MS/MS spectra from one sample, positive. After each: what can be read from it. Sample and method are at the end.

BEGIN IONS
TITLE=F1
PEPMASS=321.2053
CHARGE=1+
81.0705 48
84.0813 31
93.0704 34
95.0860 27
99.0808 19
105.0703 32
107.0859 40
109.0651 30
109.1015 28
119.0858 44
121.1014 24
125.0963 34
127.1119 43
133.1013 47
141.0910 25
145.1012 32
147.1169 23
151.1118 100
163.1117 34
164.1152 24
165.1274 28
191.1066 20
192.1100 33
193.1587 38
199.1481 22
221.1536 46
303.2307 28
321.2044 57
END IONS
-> Small ions: 165.1274 C11H17O+, 163.1117 C11H15O+, 151.1118 C10H15O+, 147.1169 C11H15+, 145.1012 C11H13+, 141.0910 C8H13O2+, 133.1013 C10H13+, 127.1119 C8H15O+, 125.0963 C8H13O+, 121.1014 C9H13+, 119.0858 C9H11+, 109.1015 C8H13+, 109.0651 C7H9O+, 107.0859 C8H11+, 105.0703 C8H9+, 99.0808 C6H11O+, 95.0860 C7H11+, 93.0704 C7H9+, 84.0813 C5H10N+. RT 596 s.

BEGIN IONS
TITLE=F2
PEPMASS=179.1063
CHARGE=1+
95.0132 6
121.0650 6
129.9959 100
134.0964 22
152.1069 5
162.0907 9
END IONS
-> Likely formula C11H14O2 ([M+H]+, ion C11H15O2+). Much of the strong signal is not assigned to this ion. RT 602 s.

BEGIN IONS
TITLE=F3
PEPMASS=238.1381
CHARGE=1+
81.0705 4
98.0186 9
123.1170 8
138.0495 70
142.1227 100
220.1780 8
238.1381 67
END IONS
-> Small ions: 123.1170 C9H15+. RT 602 s.

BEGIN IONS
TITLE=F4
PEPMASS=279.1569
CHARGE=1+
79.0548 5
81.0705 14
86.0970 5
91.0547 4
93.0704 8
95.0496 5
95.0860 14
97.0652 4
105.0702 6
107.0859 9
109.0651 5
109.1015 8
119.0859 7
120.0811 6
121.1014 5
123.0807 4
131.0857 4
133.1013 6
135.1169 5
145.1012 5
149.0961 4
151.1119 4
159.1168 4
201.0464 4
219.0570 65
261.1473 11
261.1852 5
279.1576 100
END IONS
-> Likely formula C14H24O4 ([M+Na]+, ion C14H24NaO4+). Estimated probability 0.80. RT 603 s.
Peak assignments: 279.1576: C14H24NaO4+ (precursor); 261.1473: C14H22NaO3+ (loss of H2O); 159.1168: C12H15+; 151.1119: C10H15O+; 149.0961: C10H13O+; 145.1012: C11H13+; 135.1169: C10H15+; 133.1013: C10H13+; 131.0857: C10H11+; 123.0807: C8H11O+; 121.1014: C9H13+; 119.0859: C9H11+; 109.1015: C8H13+; 109.0651: C7H9O+; 107.0859: C8H11+; 105.0702: C8H9+; 97.0652: C6H9O+; 95.0860: C7H11+; 95.0496: C6H7O+; 93.0704: C7H9+; 91.0547: C7H7+; 81.0705: C6H9+; 79.0548: C6H7+

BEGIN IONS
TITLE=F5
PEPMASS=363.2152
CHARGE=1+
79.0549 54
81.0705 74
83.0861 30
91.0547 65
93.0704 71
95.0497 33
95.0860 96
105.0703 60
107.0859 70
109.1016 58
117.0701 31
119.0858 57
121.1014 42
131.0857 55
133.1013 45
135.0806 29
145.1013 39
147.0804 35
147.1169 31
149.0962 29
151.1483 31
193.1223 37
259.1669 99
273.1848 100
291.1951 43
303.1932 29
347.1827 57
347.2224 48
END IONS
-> Ion formula probably C21H31O5+. Estimated probability 0.80. RT 606 s.
Peak assignments: 291.1951: C18H27O3+ (loss of C3H4O2); 273.1848: C18H25O2+ (loss of C3H6O3); 193.1223: C12H17O2+; 151.1483: C11H19+; 149.0962: C10H13O+; 147.1169: C11H15+; 147.0804: C10H11O+; 145.1013: C11H13+; 135.0806: C9H11O+; 133.1013: C10H13+; 131.0857: C10H11+; 121.1014: C9H13+; 119.0858: C9H11+; 117.0701: C9H9+; 109.1016: C8H13+; 107.0859: C8H11+; 105.0703: C8H9+; 95.0860: C7H11+; 95.0497: C6H7O+; 93.0704: C7H9+; 91.0547: C7H7+; 83.0861: C6H11+; 81.0705: C6H9+; 79.0549: C6H7+

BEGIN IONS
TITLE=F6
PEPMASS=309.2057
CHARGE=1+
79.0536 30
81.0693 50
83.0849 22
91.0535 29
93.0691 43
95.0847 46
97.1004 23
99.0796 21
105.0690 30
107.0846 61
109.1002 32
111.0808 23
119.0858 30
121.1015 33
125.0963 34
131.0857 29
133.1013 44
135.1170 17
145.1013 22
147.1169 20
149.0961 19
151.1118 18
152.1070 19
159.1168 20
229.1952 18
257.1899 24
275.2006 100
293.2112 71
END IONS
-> Composition C18H29O4+; not identified further. Estimated probability 0.99. RT 606 s.
Peak assignments: 229.1952: C17H25+ (loss of CH4O4); 159.1168: C12H15+; 151.1118: C10H15O+; 149.0961: C10H13O+; 147.1169: C11H15+; 145.1013: C11H13+; 135.1170: C10H15+; 133.1013: C10H13+; 131.0857: C10H11+; 125.0963: C8H13O+; 121.1015: C9H13+; 119.0858: C9H11+; 111.0808: C7H11O+; 99.0796: C6H11O+; 97.1004: C7H13+; 95.0847: C7H11+; 93.0691: C7H9+; 91.0535: C7H7+; 83.0849: C6H11+; 81.0693: C6H9+; 79.0536: C6H7+

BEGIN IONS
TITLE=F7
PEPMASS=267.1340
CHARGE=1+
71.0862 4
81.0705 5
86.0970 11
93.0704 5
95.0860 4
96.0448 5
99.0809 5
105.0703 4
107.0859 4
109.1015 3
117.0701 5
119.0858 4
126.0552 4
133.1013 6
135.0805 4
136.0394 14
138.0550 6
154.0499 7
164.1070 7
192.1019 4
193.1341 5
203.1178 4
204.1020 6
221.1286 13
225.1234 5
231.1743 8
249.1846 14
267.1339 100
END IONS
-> Ion formula probably C13H19N2O4+. The call may need more than this one scan. Estimated probability 0.78. RT 609 s.
Peak assignments: 267.1339: C13H19N2O4+ (precursor); 225.1234: C11H17N2O3+ (loss of C2H2O); 221.1286: C12H17N2O2+ (loss of CH2O2); 204.1020: C12H14NO2+ (loss of CH5NO2); 203.1178: C12H15N2O+ (loss of CH2O2 + H2O); 193.1341: C11H17N2O+ (loss of C2H2O3); 192.1019: C11H14NO2+ (loss of C2H5NO2); 164.1070: C10H14NO+; 154.0499: C7H8NO3+; 138.0550: C7H8NO2+; 136.0394: C7H6NO2+; 135.0805: C9H11O+; 133.1013: C10H13+; 126.0552: C6H8NO2+; 119.0858: C9H11+; 117.0701: C9H9+; 109.1015: C8H13+; 107.0859: C8H11+; 105.0703: C8H9+; 99.0809: C6H11O+; 96.0448: C5H6NO+; 95.0860: C7H11+; 93.0704: C7H9+; 86.0970: C5H12N+; 81.0705: C6H9+; 71.0862: C5H11+

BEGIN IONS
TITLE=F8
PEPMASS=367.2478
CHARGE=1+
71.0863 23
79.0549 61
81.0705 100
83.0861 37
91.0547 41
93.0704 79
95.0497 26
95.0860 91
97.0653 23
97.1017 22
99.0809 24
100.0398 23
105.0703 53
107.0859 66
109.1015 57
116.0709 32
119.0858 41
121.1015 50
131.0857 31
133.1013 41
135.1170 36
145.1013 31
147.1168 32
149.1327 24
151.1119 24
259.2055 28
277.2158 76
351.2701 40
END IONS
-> Small ions: 151.1119 C10H15O+, 149.1327 C11H17+, 147.1168 C11H15+, 145.1013 C11H13+, 135.1170 C10H15+, 133.1013 C10H13+, 131.0857 C10H11+, 121.1015 C9H13+, 119.0858 C9H11+, 116.0709 C5H10NO2+, 109.1015 C8H13+, 107.0859 C8H11+, 105.0703 C8H9+, 100.0398 C4H6NO2+, 99.0809 C6H11O+, 97.1017 C7H13+, 97.0653 C6H9O+, 95.0860 C7H11+, 95.0497 C6H7O+, 93.0704 C7H9+, 91.0547 C7H7+, 83.0861 C6H11+. RT 619 s.

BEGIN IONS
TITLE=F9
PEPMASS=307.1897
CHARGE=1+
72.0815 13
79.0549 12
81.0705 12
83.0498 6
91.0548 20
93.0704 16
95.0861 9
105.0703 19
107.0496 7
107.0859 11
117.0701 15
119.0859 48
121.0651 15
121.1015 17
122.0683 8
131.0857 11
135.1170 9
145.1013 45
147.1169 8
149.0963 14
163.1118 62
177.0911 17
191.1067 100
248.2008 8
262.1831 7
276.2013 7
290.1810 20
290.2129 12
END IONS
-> Composition C18H27O4+; not identified further. A better scan would help confirm this. Estimated probability 0.92. RT 632 s.
Peak assignments: 191.1067: C12H15O2+; 177.0911: C11H13O2+; 163.1118: C11H15O+; 149.0963: C10H13O+; 147.1169: C11H15+; 145.1013: C11H13+; 135.1170: C10H15+; 131.0857: C10H11+; 121.1015: C9H13+; 121.0651: C8H9O+; 119.0859: C9H11+; 117.0701: C9H9+; 107.0859: C8H11+; 107.0496: C7H7O+; 105.0703: C8H9+; 95.0861: C7H11+; 93.0704: C7H9+; 91.0548: C7H7+; 83.0498: C5H7O+; 81.0705: C6H9+; 79.0549: C6H7+

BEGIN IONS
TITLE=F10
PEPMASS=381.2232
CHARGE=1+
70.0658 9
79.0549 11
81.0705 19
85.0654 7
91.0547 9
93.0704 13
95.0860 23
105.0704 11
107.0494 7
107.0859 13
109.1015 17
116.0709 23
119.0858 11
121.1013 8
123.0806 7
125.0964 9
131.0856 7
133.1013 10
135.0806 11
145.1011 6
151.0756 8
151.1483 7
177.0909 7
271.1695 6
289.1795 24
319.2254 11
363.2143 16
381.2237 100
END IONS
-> Precursor loses H2O to 363.2143. Small ions: 151.1483 C11H19+, 151.0756 C9H11O2+, 145.1011 C11H13+, 135.0806 C9H11O+, 133.1013 C10H13+, 131.0856 C10H11+, 125.0964 C8H13O+, 123.0806 C8H11O+, 121.1013 C9H13+, 119.0858 C9H11+, 116.0709 C5H10NO2+, 109.1015 C8H13+, 107.0859 C8H11+, 107.0494 C7H7O+, 105.0704 C8H9+, 95.0860 C7H11+, 93.0704 C7H9+, 91.0547 C7H7+. RT 633 s.

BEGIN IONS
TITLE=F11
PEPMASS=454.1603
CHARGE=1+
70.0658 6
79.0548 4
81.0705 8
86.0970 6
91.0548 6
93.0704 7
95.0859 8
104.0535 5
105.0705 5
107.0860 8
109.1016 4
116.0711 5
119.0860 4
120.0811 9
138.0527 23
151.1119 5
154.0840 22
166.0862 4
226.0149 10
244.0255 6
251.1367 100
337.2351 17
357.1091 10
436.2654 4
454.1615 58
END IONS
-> Ion formula probably C18H29N3NaO7S+. A better scan would help confirm this. Estimated probability 0.71. RT 636 s.
Peak assignments: 454.1615: C18H29N3NaO7S+ (precursor); 357.1091: C13H22N2NaO6S+ (loss of C5H7NO); 251.1367: C11H20N2NaO3+; 244.0255: C7H11NNaO5S+; 226.0149: C7H9NNaO4S+; 166.0862: C9H12NO2+; 154.0840: C6H13NNaO2+; 151.1119: C10H15O+; 138.0527: C5H9NNaO2+; 120.0811: C8H10N+; 119.0860: C9H11+; 116.0711: C5H10NO2+; 109.1016: C8H13+; 107.0860: C8H11+; 105.0705: C8H9+; 104.0535: C4H10NS+; 95.0859: C7H11+; 93.0704: C7H9+; 91.0548: C7H7+; 86.0970: C5H12N+; 81.0705: C6H9+; 79.0548: C6H7+; 70.0658: C4H8N+

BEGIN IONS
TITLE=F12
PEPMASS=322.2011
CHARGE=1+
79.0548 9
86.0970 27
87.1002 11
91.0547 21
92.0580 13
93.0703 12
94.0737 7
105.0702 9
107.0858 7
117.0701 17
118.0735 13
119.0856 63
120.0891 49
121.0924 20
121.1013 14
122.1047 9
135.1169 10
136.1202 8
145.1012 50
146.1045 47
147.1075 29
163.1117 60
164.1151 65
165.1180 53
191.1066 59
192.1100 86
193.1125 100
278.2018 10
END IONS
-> Composition C18H28NO4+; not identified further. Much of the strong signal is not assigned to this ion. RT 641 s.

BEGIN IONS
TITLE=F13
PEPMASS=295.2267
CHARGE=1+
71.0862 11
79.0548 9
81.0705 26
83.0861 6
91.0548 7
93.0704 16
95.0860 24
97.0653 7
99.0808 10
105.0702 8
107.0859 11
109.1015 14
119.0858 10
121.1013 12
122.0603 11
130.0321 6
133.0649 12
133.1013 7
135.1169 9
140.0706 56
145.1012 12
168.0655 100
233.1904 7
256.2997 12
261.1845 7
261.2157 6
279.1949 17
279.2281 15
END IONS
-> Likely formula C18H30O3 ([M+H]+, ion C18H31O3+). Much of the strong signal is not assigned to this ion. RT 646 s.

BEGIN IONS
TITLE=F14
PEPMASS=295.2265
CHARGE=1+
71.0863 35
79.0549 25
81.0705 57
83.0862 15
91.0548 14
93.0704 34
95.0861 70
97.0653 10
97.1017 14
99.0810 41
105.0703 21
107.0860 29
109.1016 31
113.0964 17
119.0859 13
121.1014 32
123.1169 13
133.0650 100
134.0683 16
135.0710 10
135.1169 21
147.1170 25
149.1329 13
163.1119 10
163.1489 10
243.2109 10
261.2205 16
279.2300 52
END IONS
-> Likely formula C18H30O3 ([M+H]+, ion C18H31O3+). Estimated probability 0.88. RT 670 s.
Peak assignments: 163.1489: C12H19+; 163.1119: C11H15O+; 149.1329: C11H17+; 147.1170: C11H15+; 135.1169: C10H15+; 133.0650: C9H9O+; 123.1169: C9H15+; 121.1014: C9H13+; 119.0859: C9H11+; 113.0964: C7H13O+; 109.1016: C8H13+; 107.0860: C8H11+; 105.0703: C8H9+; 99.0810: C6H11O+; 97.1017: C7H13+; 97.0653: C6H9O+; 95.0861: C7H11+; 93.0704: C7H9+; 91.0548: C7H7+; 83.0862: C6H11+; 81.0705: C6H9+; 79.0549: C6H7+; 71.0863: C5H11+

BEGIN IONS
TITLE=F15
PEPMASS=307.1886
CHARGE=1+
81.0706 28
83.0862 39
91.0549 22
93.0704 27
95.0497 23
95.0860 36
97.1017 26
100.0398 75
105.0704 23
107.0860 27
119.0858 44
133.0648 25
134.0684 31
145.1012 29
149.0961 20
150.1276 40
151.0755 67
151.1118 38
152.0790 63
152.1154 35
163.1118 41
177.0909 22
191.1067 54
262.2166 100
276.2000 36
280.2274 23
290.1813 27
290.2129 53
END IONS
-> Small ions: 163.1118 C11H15O+, 151.1118 C10H15O+, 151.0755 C9H11O2+, 150.1276 C10H16N+, 149.0961 C10H13O+, 145.1012 C11H13+, 107.0860 C8H11+, 105.0704 C8H9+, 100.0398 C4H6NO2+, 97.1017 C7H13+, 95.0860 C7H11+, 95.0497 C6H7O+, 93.0704 C7H9+. RT 671 s.

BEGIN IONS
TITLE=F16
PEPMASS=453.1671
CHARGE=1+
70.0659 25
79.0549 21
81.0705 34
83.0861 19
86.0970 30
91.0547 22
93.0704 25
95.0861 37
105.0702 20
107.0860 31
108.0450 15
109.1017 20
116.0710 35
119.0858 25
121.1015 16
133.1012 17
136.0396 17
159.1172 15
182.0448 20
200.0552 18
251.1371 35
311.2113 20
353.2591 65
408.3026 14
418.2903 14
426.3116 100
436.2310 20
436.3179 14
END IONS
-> Small ions: 159.1172 C12H15+, 133.1012 C10H13+, 121.1015 C9H13+, 119.0858 C9H11+, 116.0710 C5H10NO2+, 109.1017 C8H13+, 108.0450 C6H6NO+, 107.0860 C8H11+, 105.0702 C8H9+, 95.0861 C7H11+, 93.0704 C7H9+, 91.0547 C7H7+. RT 674 s.

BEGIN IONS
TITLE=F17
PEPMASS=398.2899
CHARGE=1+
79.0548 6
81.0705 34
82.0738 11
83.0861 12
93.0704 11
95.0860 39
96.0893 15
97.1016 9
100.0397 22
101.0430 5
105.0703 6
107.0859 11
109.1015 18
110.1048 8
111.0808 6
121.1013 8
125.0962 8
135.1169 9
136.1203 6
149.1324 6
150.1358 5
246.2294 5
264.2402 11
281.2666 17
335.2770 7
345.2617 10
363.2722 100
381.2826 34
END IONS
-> Composition C22H40NO5+; not identified further. A better scan would help confirm this. RT 712 s.

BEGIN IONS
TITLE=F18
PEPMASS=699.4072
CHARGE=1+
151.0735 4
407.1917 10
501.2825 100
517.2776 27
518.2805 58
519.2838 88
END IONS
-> Likely formula C38H60O10 ([M+Na]+, ion C38H60NaO10+). RT 745 s.

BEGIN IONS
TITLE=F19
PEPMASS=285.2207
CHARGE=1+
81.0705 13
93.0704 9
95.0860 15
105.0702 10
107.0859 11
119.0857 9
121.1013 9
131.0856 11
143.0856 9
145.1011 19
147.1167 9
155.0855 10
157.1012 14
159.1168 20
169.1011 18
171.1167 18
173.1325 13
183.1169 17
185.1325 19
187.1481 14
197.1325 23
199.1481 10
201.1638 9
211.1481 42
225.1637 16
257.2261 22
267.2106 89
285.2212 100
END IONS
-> Tentatively the lipid FA 20:5 (C20H30O2, [M+H-H2O]+). Estimated probability 0.67. RT 745 s.
Peak assignments: 285.2212: C20H29O+ (precursor); 267.2106: C20H27+ (loss of H2O); 257.2261: C19H29+ (loss of CO); 225.1637: C17H21+ (loss of C3H8O); 211.1481: C16H19+ (loss of C4H10O); 201.1638: C15H21+ (loss of C5H8O); 199.1481: C15H19+ (loss of C5H10O); 197.1325: C15H17+ (loss of C5H12O); 187.1481: C14H19+ (loss of C6H10O); 185.1325: C14H17+; 183.1169: C14H15+; 173.1325: C13H17+; 171.1167: C13H15+; 169.1011: C13H13+; 159.1168: C12H15+; 157.1012: C12H13+; 155.0855: C12H11+; 147.1167: C11H15+; 145.1011: C11H13+; 143.0856: C11H11+; 131.0856: C10H11+; 121.1013: C9H13+; 119.0857: C9H11+; 107.0859: C8H11+; 105.0702: C8H9+; 95.0860: C7H11+; 93.0704: C7H9+; 81.0705: C6H9+

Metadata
Organism: Streptomyces clavuligerus
Strain: ATCC 27064
Genotype: wild type
Study: Streptomyces clavuligerus Lab
Tags: Specialized metabolites
Accession: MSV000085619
